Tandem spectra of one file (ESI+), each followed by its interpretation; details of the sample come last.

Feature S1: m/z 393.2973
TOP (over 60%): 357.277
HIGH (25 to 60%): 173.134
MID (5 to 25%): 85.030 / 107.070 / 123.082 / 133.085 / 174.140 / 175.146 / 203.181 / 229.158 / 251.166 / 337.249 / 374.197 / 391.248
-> Ion formula probably C24H41O4+. This scan alone may not settle the call. Eluted at 6.8 min.

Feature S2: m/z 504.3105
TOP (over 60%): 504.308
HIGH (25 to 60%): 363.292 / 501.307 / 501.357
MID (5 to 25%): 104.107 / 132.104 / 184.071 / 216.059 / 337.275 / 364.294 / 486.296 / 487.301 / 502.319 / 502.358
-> Ion formula C25H47NO7P+; adduct and structure open. This scan alone may not settle the call. Eluted at 7.5 min.

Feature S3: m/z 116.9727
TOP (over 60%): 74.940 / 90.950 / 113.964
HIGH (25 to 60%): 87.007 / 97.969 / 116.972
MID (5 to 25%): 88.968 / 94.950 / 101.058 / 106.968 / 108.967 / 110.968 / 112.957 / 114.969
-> Reads as inorganic or metal-containing ion. Eluted at 15.0 min.

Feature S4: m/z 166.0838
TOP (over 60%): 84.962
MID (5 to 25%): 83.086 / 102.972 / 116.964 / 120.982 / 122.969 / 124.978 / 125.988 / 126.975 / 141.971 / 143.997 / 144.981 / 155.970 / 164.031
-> By mass alone: 83.086 C6H11+. Eluted at 15.0 min.

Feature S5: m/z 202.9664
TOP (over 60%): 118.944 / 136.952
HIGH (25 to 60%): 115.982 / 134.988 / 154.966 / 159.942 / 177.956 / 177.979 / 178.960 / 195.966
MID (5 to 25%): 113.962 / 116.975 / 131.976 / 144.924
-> Reads as inorganic or metal-containing ion. Eluted at 15.0 min.

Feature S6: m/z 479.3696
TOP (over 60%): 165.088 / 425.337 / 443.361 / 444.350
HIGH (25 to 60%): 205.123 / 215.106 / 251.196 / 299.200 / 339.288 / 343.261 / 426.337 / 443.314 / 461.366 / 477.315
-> Ion formula probably C29H51O5+. This scan alone may not settle the call. Much of the strong signal is not assigned to this ion. Eluted at 8.0 min.

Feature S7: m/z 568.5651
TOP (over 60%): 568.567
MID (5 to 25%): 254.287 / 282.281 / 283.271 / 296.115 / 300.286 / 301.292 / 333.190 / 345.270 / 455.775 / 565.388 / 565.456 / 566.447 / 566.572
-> Ion formula probably C36H74NO3+. Eluted at 10.7 min.

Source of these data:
Organism or sample type: Mus musculus
Instrument: maXis
Study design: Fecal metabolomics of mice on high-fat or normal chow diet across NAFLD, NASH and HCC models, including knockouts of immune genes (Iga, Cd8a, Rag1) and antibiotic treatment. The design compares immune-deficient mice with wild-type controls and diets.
Antibiotics: none
Time: 5 months
Material: feces
Health: NASH driven HCC, TGFbrko
Treatment: high-fat diet
Method: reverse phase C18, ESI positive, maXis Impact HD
Strain: FVB
Extract: ethanol-water (9:1)
Dataset: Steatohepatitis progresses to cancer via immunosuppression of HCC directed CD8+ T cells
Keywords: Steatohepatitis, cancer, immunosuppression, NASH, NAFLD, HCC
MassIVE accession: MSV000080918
